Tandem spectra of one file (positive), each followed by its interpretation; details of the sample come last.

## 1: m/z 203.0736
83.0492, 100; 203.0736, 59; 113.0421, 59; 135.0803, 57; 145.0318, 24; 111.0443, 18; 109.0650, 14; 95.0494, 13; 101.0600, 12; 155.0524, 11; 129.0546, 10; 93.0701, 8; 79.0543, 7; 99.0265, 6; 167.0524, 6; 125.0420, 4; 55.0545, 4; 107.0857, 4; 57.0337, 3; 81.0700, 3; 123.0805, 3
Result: Formula candidates: C9H15O3S+ (100% of fragment height). Assuming C9H15O3S+: fragment formulas: 167.0524 C9H11OS+, 155.0524 C8H11OS+, 145.0318 C6H9O2S+, 135.0803 C9H11O+, 129.0546 C6H9O3+, 125.0420 C7H9S+, 113.0421 C6H9S+, 111.0443 C6H7O2+, 109.0650 C7H9O+, 101.0600 C5H9O2+, 99.0265 C5H7S+, 95.0494 C6H7O+, 93.0701 C7H9+, 83.0492 C5H7O+, 79.0543 C6H7+, 55.0545 C4H7+. tR 2.7 min.

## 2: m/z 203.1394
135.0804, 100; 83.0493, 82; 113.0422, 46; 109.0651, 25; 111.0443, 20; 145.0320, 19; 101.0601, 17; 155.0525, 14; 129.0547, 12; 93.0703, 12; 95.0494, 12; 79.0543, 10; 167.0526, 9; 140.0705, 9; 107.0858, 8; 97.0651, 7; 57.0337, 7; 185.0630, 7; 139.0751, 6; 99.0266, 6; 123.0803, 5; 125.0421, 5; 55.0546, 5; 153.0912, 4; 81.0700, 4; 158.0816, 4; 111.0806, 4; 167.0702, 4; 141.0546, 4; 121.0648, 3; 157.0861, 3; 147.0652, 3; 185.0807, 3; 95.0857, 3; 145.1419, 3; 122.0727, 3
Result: Best ion formula, uncertain: C9H19N2O3+. tR 2.8 min.

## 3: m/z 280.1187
248.0919, 100 C13H14NO4+ (CH4O lost); 280.1186, 48 C14H18NO5+ precursor; 149.0235, 12 C8H5O3+ (C6H13NO2 lost); 97.0650, 10 C6H9O+ (C8H9NO4 lost); 150.0270, 7; 262.1449, 7; 101.0601, 7 C5H9O2+ (C9H9NO3 lost); 189.0779, 6; 245.1023, 6; 181.1227, 5 C11H17O2+ (C3HNO3 lost); 202.0862, 5 C12H12NO2+ (C2H6O3 lost); 115.0755, 5 C6H11O2+ (C8H7NO3 lost); 199.0970, 5 C10H15O4+ (C4H3NO lost); 262.1105, 4; 103.0392, 4; 174.0913, 4; 181.0862, 4; 245.0671, 4; 227.0901, 3; 155.0704, 3
Result: Best ion formula, uncertain: C14H18NO5+. This spectrum alone may not be enough to confirm it. tR 2.8 min.

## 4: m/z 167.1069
84.9599, 100; 109.0651, 76 C7H9O+ (C3H6O lost); 167.1066, 65 C10H15O2+ precursor; 107.0859, 52 C8H11+ (C2H4O2 lost); 125.0962, 37 C8H13O+ (C2H2O lost); 149.0962, 29 C10H13O+ (H2O lost); 85.0650, 28 C5H9O+ (C5H6O lost); 81.0701, 24 C6H9+ (C4H6O2 lost); 121.1014, 23 C9H13+ (CH2O2 lost); 131.0856, 20 C10H11+ (2 H2O lost); 102.9706, 19; 123.0806, 19 C8H11O+ (C2H4O lost); 79.0544, 14 C6H7+ (C4H8O2 lost); 93.0702, 13 C7H9+ (C3H6O2 lost); 121.0650, 11 C8H9O+ (C2H6O lost); 97.1016, 10 C7H13+ (C3H2O2 lost); 91.0544, 10 C7H7+ (C3H8O2 lost); 95.0859, 9 C7H11+ (C3H4O2 lost); 143.9970, 7; 97.0651, 7 C6H9O+ (C4H6O lost); 107.0496, 7 C7H7O+ (C3H8O lost); 71.0492, 6 C4H7O+ (C6H8O lost); 125.0599, 6 C7H9O2+ (C3H6 lost); 139.1116, 6 C9H15O+ (CO lost); 120.9810, 6; 149.0603, 5; 57.0338, 5 C3H5O+ (C7H10O lost); 108.0527, 4; 125.9864, 4; 67.0543, 4 C5H7+ (C5H8O2 lost); 105.0703, 4; 83.0493, 4; 95.0495, 3; 55.0545, 3
Result: Likely formula C10H14O2 ([M+H]+, ion C10H15O2+). tR 2.8 min.

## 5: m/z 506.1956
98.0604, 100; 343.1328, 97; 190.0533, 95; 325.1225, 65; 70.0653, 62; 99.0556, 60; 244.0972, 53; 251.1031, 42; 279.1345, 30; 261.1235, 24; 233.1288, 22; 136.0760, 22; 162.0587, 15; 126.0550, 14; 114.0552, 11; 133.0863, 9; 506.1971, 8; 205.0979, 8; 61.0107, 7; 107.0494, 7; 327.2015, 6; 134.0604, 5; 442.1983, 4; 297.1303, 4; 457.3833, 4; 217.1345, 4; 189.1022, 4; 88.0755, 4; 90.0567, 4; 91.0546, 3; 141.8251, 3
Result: Fragments with one fitting formula: 136.0760 C8H10NO+, 133.0863 C6H13O3+, 126.0550 C6H8NO2+, 114.0552 C5H8NO2+, 107.0494 C7H7O+, 99.0556 C4H7N2O+, 98.0604 C5H8NO+, 70.0653 C4H8N+. Possible markers: 136.0760 (tyrosine immonium), 70.0653 (proline immonium). tR 2.9 min.

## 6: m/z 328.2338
89.0600, 100 C4H9O2+; 283.1758, 91 C12H27O7+ (C2H7N lost); 133.0861, 63 C6H13O3+ (C8H21NO4 lost); 103.0394, 60 C4H7O3+; 130.1591, 50; 310.0923, 44; 292.0817, 32; 293.1217, 22; 177.1125, 21 C8H17O4+ (C6H17NO3 lost); 98.9843, 20; 191.0577, 20; 185.0929, 19; 87.0443, 19 C4H7O2+; 297.1553, 18; 248.0925, 17; 237.0636, 16; 192.0664, 13; 116.0711, 13; 147.0654, 12 C6H11O4+ (C8H23NO3 lost); 191.0918, 12; 86.0966, 10; 161.0447, 10 C6H9O5+ (C8H25NO2 lost); 246.0767, 10; 163.0966, 9 C7H15O4+ (C7H19NO3 lost); 235.1189, 8; 218.0816, 7; 70.0652, 7; 151.0968, 6 C6H15O4+ (C8H19NO3 lost); 311.1299, 6; 131.0704, 6 C6H11O3+ (C8H23NO4 lost); 269.1613, 6; 107.0706, 6 C4H11O3+; 175.0960, 6 C8H15O4+ (C6H19NO3 lost); 185.1648, 6; 264.0862, 6; 310.1276, 6
Result: Best ion formula, uncertain: C14H34NO7+. This scan alone may not settle the call. tR 2.9 min.

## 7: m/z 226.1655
103.0758, 100 C5H11O2+ (C4H13NO3 lost); 209.1385, 74 C9H21O5+ (NH3 lost); 59.0494, 58 C3H7O+ (C6H17NO4 lost); 89.0599, 53 C4H9O2+ (C5H15NO3 lost); 133.0860, 31 C6H13O3+ (C3H11NO2 lost); 147.1018, 14 C7H15O3+ (C2H9NO2 lost); 168.0656, 14; 161.9697, 14; 117.9799, 10; 208.0966, 9; 168.1382, 7; 121.0861, 4 C5H13O3+ (C4H11NO2 lost); 177.1121, 4 C8H17O4+ (CH7NO lost); 165.1123, 4; 114.9565, 4; 143.9589, 3; 108.0448, 3; 185.0811, 3; 97.0651, 3
Result: [M+NH4]+ of C9H20O5; best candidate, uncertain: COCCOCCOCCOCCO. tR 2.9 min.
Structure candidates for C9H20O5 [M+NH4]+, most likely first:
- COCCOCCOCCOCCO: 0.55
- none of these: 0.45

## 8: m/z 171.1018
111.0808, 100 C7H11O+ (C2H4O2 lost); 130.1591, 28; 93.0702, 22 C7H9+ (C2H6O3 lost); 83.0857, 11 C6H11+ (C3H4O3 lost); 171.1015, 10 C9H15O3+ precursor; 89.0712, 9; 153.0911, 6 C9H13O2+ (H2O lost); 55.0545, 6 C4H7+ (C5H8O3 lost); 72.0444, 5; 113.0599, 5 C6H9O2+ (C3H6O lost); 111.0447, 5 C6H7O2+ (C3H8O lost); 125.0963, 4; 135.0441, 3; 85.0650, 3
Result: Likely formula C9H14O3 ([M+H]+, ion C9H15O3+). tR 2.9 min.

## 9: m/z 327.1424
327.1423, 100 C14H24NaO7+ precursor; 98.9845, 82; 89.0600, 22 C4H9O2+; 174.9923, 19; 181.0838, 17 C8H14NaO3+ (C6H10O4 lost); 133.0861, 13 C6H13O3+ (C8H11NaO4 lost); 71.0491, 5 C4H7O+; 114.0916, 5; 277.0818, 4; 249.0876, 4; 309.1088, 4; 169.0470, 4 C6H10NaO4+ (C8H14O3 lost); 177.1128, 3 C8H17O4+ (C6H7NaO3 lost); 251.0002, 3; 157.0974, 3
Result: Best ion formula, uncertain: C14H24NaO7+. tR 2.9 min.

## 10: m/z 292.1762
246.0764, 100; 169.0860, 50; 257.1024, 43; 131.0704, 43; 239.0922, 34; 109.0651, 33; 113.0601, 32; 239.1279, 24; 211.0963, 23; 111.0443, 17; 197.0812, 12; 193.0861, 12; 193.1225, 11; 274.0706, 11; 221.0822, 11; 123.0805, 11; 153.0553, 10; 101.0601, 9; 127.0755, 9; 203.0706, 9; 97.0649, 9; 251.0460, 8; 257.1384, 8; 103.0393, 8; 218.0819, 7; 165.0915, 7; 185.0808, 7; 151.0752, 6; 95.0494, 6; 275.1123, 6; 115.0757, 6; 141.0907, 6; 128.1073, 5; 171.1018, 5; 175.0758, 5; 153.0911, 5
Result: Ion formula C13H26NO6+; adduct and structure open. This scan alone may not settle the call. Some main peaks are unassigned, so the spectrum may be mixed. tR 3.0 min.

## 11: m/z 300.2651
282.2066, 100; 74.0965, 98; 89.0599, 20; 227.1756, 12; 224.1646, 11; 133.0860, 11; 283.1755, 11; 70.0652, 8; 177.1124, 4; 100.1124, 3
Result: Fragments with one fitting formula: 89.0599 C4H9O2+, 74.0965 C4H12N+, 70.0652 C4H8N+. Possible markers: 89.0599 (polyethylene glycol unit). tR 3.0 min.

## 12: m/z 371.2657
210.1489, 100 C12H20NO2+ (C6H15N3O2 lost); 371.2653, 46 C18H35N4O4+ precursor; 354.2391, 45 C18H32N3O4+ (NH3 lost); 337.2124, 28; 227.1757, 25 C12H23N2O2+ (piece *CCCCCCNC(=O)CCCCC(N)=O); 244.2020, 20 C12H26N3O2+ (piece *NCCCCCCNC(=O)CCCCC(N)=O); 128.0706, 17 C6H10NO2+ (piece *C(=O)CCCCC(N)=O); 182.1539, 17 C11H20NO+ (C7H15N3O3 lost); 100.1123, 12 C6H14N+; 228.1597, 9 C12H22NO3+ (C6H13N3O lost); 180.0654, 8 C9H10NO3+ (C9H25N3O lost); 111.0442, 8 C6H7O2+; 209.1650, 8 C12H21N2O+ (C6H14N2O3 lost); 336.2287, 8 C18H30N3O3+ (H2O + NH3 lost); 198.0757, 4 C9H12NO4+ (C9H23N3 lost); 100.0763, 4; 140.0707, 4; 353.2555, 3
Result: [M+H]+ of C18H34N4O4, probably N'-[6-[(6-amino-6-oxohexanoyl)amino]hexyl]hexanediamide, NC(=O)CCCCC(=O)NCCCCCCNC(=O)CCCCC(N)=O. tR 3.0 min.
Structure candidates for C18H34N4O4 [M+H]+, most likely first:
- N'-[6-[(6-amino-6-oxohexanoyl)amino]hexyl]hexanediamide, NC(=O)CCCCC(=O)NCCCCCCNC(=O)CCCCC(N)=O: 0.76
- none of these: 0.24

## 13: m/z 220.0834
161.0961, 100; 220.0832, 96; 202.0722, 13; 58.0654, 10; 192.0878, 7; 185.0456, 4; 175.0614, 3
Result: Ion formula C9H10N5O2+; adduct and structure open. tR 3.1 min.

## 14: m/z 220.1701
161.0961, 100 C11H13O+ (C3H9N lost); 220.1698, 72 C14H22NO+ precursor; 167.1066, 50; 185.1173, 17; 121.1013, 13 C9H13+ (C5H9NO lost); 149.0962, 12 C10H13O+ (C4H9N lost); 167.0703, 11; 129.0910, 11; 58.0654, 11 C3H8N+ (C11H14O lost); 139.0753, 8; 139.1116, 7 C9H15O+ (C5H7N lost); 123.0805, 6 C8H11O+ (C6H11N lost); 203.1277, 5; 83.0856, 5 C6H11+ (C8H11NO lost); 75.0442, 4; 111.0807, 4; 107.0859, 3
Result: Best ion formula, uncertain: C14H22NO+. tR 3.1 min.

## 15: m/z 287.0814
177.0675, 100 C7H14O3P+ (piece *CC1(CC)COP(C)(=O)OC1); 287.0811, 24 C9H21O6P2+ precursor; 97.0053, 16 CH6O3P+ (C8H15O3P lost); 99.0808, 11 C6H11O+ (C3H10O5P2 lost); 81.0700, 10 C6H9+; 111.0209, 6 C2H8O3P+ (C7H13O3P lost); 135.0206, 5 C4H8O3P+ (C5H13O3P lost)
Result: [M+H]+ of C9H20O6P2, probably CCC1(COP(C)(=O)OC)COP(C)(=O)OC1. Class: Organooxygen compounds. tR 3.2 min.
Structure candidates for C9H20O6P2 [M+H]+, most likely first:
- CCC1(COP(C)(=O)OC)COP(C)(=O)OC1: 0.77
- none of these: 0.23

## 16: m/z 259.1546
101.0601, 100 C5H9O2+ (C8H14O3 lost); 123.0805, 69 C8H11O+ (C5H12O4 lost); 183.1016, 62 C10H15O3+ (C3H8O2 lost); 121.1013, 44 C9H13+ (C4H10O5 lost); 103.0393, 44 C4H7O3+ (C9H16O2 lost); 155.0702, 44 C8H11O3+ (C5H12O2 lost); 97.0652, 43 C6H9O+ (C7H14O4 lost); 109.0651, 41 C7H9O+ (C6H14O4 lost); 153.0910, 38 C9H13O2+ (C4H10O3 lost); 107.0860, 28 C8H11+ (C5H12O5 lost); 139.0756, 25 C8H11O2+ (C5H12O3 lost); 181.0861, 24 C10H13O3+ (C3H10O2 lost); 177.0904, 24 C11H13O2+ (C2H10O3 lost); 195.1019, 24 C11H15O3+ (C2H8O2 lost); 135.0808, 23 C9H11O+ (C4H12O4 lost); 111.0807, 23 C7H11O+ (C6H12O4 lost); 93.0702, 22 C7H9+ (C6H14O5 lost); 213.1115, 22 C11H17O4+ (C2H6O lost); 95.0493, 21 C6H7O+ (C7H16O4 lost); 125.0960, 21 C8H13O+ (C5H10O4 lost); 60.0445, 20; 111.0444, 20 C6H7O2+ (C7H16O3 lost); 115.0755, 20 C6H11O2+ (C7H12O3 lost); 95.0858, 19 C7H11+ (C6H12O5 lost); 113.0602, 19 C6H9O2+ (C7H14O3 lost); 125.0597, 19 C7H9O2+ (C6H14O3 lost); 121.0649, 17 C8H9O+ (C5H14O4 lost); 83.0492, 17 C5H7O+ (C8H16O4 lost); 223.0973, 17; 85.0285, 15 C4H5O2+ (C9H18O3 lost); 114.0915, 15; 241.1075, 14; 149.0965, 13 C10H13O+ (C3H10O4 lost); 183.0663, 13; 126.0599, 12; 163.0754, 12 C10H11O2+ (C3H12O3 lost)
Result: Best ion formula, uncertain: C13H23O5+. tR 3.2 min.

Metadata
Source given for the study: Cyanobacteria
MS platform: Q Exactive
Study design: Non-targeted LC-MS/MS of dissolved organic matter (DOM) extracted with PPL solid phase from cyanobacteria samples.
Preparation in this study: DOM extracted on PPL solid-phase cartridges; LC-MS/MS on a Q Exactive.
Material: dissolved organic matter PPL extract
Extract: PPL solid phase extraction
Project: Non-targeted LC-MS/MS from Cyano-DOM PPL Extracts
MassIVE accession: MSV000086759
